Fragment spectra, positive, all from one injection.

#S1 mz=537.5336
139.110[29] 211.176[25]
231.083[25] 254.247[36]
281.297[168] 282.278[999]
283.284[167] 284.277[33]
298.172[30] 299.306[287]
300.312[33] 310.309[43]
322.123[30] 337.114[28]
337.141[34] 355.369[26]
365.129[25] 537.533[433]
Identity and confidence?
Tentatively N-[2-(hexadecanoylamino)ethyl]hexadecanamide, CCCCCCCCCCCCCCCC(=O)NCCNC(=O)CCCCCCCCCCCCCCC or a related isomer (C34H68N2O2, [M+H]+). Likely class: Fatty Acyls. Confidence 0.64. It comes off at 558 s.
Chance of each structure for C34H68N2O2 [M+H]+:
N-[2-(hexadecanoylamino)ethyl]hexadecanamide, CCCCCCCCCCCCCCCC(=O)NCCNC(=O)CCCCCCCCCCCCCCC: 0.64
other: 0.36

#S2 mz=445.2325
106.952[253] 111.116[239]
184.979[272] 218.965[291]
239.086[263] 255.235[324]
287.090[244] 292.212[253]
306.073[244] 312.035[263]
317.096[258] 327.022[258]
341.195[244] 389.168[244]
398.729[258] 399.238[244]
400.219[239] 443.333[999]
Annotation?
Mass differences fit C4H8 to 389.168. No formula scored well. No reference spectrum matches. It comes off at 563 s.

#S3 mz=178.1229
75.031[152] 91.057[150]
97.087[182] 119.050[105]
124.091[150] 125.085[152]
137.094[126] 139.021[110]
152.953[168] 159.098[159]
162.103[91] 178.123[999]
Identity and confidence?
Mass differences fit C3H9N to 119.050. Best ion formula, uncertain: C11H16NO+. It comes off at 579 s.

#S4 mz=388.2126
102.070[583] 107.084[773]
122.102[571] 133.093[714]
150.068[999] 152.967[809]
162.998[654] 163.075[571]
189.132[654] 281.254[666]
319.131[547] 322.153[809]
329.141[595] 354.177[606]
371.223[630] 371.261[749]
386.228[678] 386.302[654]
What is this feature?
Best ion formula, uncertain: C22H30NO5+. Some main peaks are unassigned, so the spectrum may be mixed. It comes off at 592 s.

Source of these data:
Organism or sample type: Homo sapiens
Instrument: maXis
Preparation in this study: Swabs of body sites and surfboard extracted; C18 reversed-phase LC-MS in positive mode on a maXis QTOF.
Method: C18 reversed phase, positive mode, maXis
Material: surfboard surface swab
Data set: Surferbiome Ireland
MassIVE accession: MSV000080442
